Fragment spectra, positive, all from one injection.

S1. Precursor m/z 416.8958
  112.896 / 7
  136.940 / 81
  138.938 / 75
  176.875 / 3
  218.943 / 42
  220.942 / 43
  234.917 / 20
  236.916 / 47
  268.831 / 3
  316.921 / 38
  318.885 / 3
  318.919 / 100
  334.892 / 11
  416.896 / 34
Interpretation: Reads as inorganic or metal-containing ion. Confidence 0.80. RT 0.4 min.

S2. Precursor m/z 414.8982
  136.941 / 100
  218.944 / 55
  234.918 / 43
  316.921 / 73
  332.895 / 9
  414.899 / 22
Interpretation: Reads as inorganic or metal-containing ion. Confidence 0.80. RT 0.4 min.

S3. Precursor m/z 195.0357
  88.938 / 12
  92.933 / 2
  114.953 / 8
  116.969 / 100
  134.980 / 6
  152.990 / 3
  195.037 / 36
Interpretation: Reads as inorganic or metal-containing ion. Confidence 0.80. RT 0.8 min.

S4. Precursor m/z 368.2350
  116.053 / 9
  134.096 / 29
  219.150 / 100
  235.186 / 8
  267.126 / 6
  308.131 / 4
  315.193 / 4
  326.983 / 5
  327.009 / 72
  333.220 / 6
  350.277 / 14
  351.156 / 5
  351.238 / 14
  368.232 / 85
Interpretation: Ion formula probably C22H30N3O2+. This scan alone may not settle the call. Confidence 0.54. RT 0.6 min.

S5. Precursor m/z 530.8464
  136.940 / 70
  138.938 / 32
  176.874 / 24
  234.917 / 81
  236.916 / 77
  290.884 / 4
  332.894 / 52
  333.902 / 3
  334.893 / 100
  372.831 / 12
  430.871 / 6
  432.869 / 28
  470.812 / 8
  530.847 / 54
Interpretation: Reads as inorganic or metal-containing ion. Confidence 0.80. RT 0.4 min.

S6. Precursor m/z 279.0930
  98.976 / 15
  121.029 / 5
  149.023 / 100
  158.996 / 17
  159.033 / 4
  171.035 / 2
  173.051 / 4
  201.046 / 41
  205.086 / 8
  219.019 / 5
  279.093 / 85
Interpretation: Ion formula C18H16OP+; adduct and structure open. Some main peaks are unassigned, so the spectrum may be mixed. RT 0.2 min.

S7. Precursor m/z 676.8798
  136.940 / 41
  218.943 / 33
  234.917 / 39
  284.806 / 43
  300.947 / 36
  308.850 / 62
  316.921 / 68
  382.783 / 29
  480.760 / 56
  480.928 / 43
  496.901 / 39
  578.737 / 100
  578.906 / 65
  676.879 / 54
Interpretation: Reads as inorganic or metal-containing ion. Confidence 0.80. RT 0.4 min.

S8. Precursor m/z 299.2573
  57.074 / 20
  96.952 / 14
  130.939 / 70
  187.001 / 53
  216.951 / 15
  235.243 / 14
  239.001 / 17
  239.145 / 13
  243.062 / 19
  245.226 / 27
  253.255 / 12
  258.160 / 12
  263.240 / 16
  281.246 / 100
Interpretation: Neutral losses: 3 H2O to 245.226, CH2O2 + H2O to 235.243. RT 1.0 min.

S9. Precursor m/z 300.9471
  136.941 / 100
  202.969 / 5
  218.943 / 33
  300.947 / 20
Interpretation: Reads as inorganic or metal-containing ion. Confidence 0.80. RT 0.4 min.

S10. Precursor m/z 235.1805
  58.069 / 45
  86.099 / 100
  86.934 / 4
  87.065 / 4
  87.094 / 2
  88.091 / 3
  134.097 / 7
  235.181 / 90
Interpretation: C14H23N2O+; most likely C14H22N2O as [M+H]+. No structure assigned. Some main peaks are unassigned, so the spectrum may be mixed. RT 0.7 min.

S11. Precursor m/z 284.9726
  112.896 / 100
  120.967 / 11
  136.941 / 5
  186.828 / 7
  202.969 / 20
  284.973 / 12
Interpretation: Reads as inorganic or metal-containing ion. Confidence 0.80. RT 0.4 min.

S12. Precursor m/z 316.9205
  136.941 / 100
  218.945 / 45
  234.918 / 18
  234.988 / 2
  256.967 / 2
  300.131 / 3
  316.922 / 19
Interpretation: Probably not a sample metabolite as such: salt cluster ion, C4H9O8PNaK2+. Confidence 0.97. RT 0.4 min.

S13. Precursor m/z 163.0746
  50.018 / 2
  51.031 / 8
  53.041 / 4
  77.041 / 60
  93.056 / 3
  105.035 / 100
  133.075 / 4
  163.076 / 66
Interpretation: Ion formula probably C10H11O2+. The call may need more than this one scan. Confidence 0.80. RT 0.9 min.
Chance of each structure for C10H10O2 [M+H]+: 0.23 Allyl benzoate, C=CCOC(=O)c1ccccc1 | 0.05 Benzoylacetone, CC(=O)CC(=O)c1ccccc1 | 0.03 cyclopropyl benzoate, O=C(OC1CC1)c1ccccc1 | 0.69 something else

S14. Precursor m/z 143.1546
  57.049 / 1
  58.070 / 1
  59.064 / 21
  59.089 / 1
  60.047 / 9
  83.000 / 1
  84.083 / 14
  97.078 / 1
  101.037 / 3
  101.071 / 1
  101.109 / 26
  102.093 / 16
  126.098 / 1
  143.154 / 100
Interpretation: Ion formula probably C8H19N2+. The call may need more than this one scan. RT 0.2 min.

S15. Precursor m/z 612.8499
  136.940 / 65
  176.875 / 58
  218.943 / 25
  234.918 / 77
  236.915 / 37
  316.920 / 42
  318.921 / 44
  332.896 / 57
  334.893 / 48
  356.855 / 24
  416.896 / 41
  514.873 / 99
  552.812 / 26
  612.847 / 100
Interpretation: Reads as inorganic or metal-containing ion. Confidence 0.80. RT 0.4 min.

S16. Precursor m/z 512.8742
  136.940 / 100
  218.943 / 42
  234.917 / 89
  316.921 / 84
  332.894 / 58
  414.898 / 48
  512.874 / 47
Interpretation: Reads as inorganic or metal-containing ion. Confidence 0.80. RT 0.4 min.

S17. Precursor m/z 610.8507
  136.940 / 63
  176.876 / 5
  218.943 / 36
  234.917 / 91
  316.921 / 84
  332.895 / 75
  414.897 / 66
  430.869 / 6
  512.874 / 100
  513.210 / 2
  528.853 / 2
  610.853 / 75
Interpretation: Reads as inorganic or metal-containing ion. Confidence 0.80. RT 0.4 min.

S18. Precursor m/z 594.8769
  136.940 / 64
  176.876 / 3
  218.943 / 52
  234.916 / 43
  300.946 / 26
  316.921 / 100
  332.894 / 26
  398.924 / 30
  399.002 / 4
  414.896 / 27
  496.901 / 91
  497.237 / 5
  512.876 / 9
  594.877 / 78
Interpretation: Reads as inorganic or metal-containing ion. Confidence 0.80. RT 0.4 min.

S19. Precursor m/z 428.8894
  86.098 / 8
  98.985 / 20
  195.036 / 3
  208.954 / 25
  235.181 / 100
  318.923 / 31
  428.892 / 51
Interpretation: Ion formula C9H16Cl6O4P+; adduct and structure open. RT 0.8 min.

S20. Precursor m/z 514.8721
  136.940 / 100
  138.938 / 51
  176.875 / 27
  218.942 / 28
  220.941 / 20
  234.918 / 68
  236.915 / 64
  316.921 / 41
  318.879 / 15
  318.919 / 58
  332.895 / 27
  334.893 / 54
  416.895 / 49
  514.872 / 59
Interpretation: Reads as inorganic or metal-containing ion. Confidence 0.80. RT 0.4 min.

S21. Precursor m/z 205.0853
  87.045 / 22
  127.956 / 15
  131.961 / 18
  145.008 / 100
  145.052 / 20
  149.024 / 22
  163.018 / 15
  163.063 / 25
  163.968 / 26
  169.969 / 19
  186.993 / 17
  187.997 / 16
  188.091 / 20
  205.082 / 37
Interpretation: Assigned ions: 149.024 C8H5O3+, 87.045 C4H7O2+. Ion formula probably C12H13O3+. Some main peaks are unassigned, so the spectrum may be mixed. RT 0.2 min.

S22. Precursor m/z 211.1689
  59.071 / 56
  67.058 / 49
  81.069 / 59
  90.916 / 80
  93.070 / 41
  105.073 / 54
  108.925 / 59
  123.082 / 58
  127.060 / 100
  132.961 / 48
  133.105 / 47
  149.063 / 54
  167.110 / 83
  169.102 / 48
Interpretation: By mass alone: 123.082 C8H11O+, 93.070 C7H9+. RT 0.6 min.

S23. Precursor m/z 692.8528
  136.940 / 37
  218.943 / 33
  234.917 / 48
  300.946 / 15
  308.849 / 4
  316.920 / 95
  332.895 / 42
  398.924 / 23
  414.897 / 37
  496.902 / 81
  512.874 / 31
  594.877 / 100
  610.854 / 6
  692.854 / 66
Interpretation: Reads as inorganic or metal-containing ion. Confidence 0.80. RT 0.4 min.

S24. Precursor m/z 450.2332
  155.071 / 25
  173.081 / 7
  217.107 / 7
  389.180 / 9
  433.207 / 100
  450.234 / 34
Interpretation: Main product ions: 433.207 C20H33O10+, 155.071 C8H11O3+. Likely 1,4,7,14,17,20-hexaoxacyclohexacosane-8,13,21,26-tetrone, O=C1CCCCC(=O)OCCOCCOC(=O)CCCCC(=O)OCCOCCO1 (C20H32O10, [M+NH4]+). Class: Carboxylic acids and derivatives. Confidence 0.74. RT 0.5 min.
Chance of each structure for C20H32O10 [M+NH4]+: 0.74 1,4,7,14,17,20-hexaoxacyclohexacosane-8,13,21,26-tetrone, O=C1CCCCC(=O)OCCOCCOC(=O)CCCCC(=O)OCCOCCO1 | 0.26 something else

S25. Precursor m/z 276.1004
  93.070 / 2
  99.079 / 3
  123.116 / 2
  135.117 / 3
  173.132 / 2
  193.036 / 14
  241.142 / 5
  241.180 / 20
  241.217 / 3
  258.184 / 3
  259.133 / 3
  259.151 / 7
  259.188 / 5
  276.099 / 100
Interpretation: By mass alone: 135.117 C10H15+, 93.070 C7H9+. RT 0.5 min.

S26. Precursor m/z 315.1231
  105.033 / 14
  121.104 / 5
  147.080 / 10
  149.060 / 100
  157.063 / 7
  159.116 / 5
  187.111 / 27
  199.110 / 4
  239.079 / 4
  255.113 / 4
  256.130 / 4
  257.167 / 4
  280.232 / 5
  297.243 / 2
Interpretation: Peaks explained: 187.111 C13H15O+, 149.060 C9H9O2+, 147.080 C10H11O+, 105.033 C7H5O+. [M+H]+ of C18H18O5; best candidate, uncertain: Diethylene glycol dibenzoate, O=C(OCCOCCOC(=O)c1ccccc1)c1ccccc1. Confidence 0.64. RT 0.6 min.
Chance of each structure for C18H18O5 [M+H]+: 0.64 Diethylene glycol dibenzoate, O=C(OCCOCCOC(=O)c1ccccc1)c1ccccc1 | 0.36 something else

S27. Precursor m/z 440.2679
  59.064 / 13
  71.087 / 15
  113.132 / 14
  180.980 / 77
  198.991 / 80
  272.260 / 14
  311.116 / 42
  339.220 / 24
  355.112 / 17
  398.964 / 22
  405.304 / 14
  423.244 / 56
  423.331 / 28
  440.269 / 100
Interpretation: Main product ions: 423.244 C20H39O7S+, 339.220 C16H35O5S+, 311.116 C12H23O7S+, 198.991 C4H7O7S+, 180.980 C4H5O6S+, 71.087 C5H11+. Likely Docusate, CCCCC(CC)COC(=O)CC(C(=O)OCC(CC)CCCC)S(=O)(=O)O or a close isomer (C20H38O7S, [M+NH4]+). Class: Fatty Acyls. Confidence 0.72. RT 0.9 min.
Chance of each structure for C20H38O7S [M+NH4]+: 0.37 Docusate, CCCCC(CC)COC(=O)CC(C(=O)OCC(CC)CCCC)S(=O)(=O)O | 0.19 1,4-dioctoxy-1,4-dioxobutane-2-sulfonic acid, CCCCCCCCOC(=O)CC(C(=O)OCCCCCCCC)S(=O)(=O)O | 0.08 1,4-bis(2-methylheptoxy)-1,4-dioxobutane-2-sulfonic acid, CCCCCC(C)COC(=O)CC(C(=O)OCC(C)CCCCC)S(=O)(=O)O | 0.06 1,4-di(octan-3-yloxy)-1,4-dioxobutane-2-sulfonic acid, CCCCCC(CC)OC(=O)CC(C(=O)OC(CC)CCCCC)S(=O)(=O)O | 0.06 1,4-di(octan-2-yloxy)-1,4-dioxobutane-2-sulfonic acid, CCCCCCC(C)OC(=O)CC(C(=O)OC(C)CCCCCC)S(=O)(=O)O | 0.24 something else

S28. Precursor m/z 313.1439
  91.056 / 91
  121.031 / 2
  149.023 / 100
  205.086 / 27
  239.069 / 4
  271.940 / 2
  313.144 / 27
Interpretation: Ion formula probably C19H21O4+. The call may need more than this one scan. Confidence 0.59. RT 1.0 min.
Chance of each structure for C19H20O4 [M+H]+: 0.48 Benzyl butyl phthalate, CCCCOC(=O)c1ccccc1C(=O)OCc1ccccc1 | 0.52 something else

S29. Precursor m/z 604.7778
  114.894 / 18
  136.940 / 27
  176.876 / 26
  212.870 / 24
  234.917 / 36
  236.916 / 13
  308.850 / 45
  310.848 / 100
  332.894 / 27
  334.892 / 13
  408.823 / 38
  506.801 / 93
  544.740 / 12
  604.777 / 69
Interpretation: Reads as inorganic or metal-containing ion. Confidence 0.80. RT 0.4 min.

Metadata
Source: Homo sapiens
Method: QTOF positive mode
Material: white subcutaneous adipose tissue
Data set: Metabolomics Workbench ST000662 - GNPS - Lipidomics of hormone-sensitive lipase variants
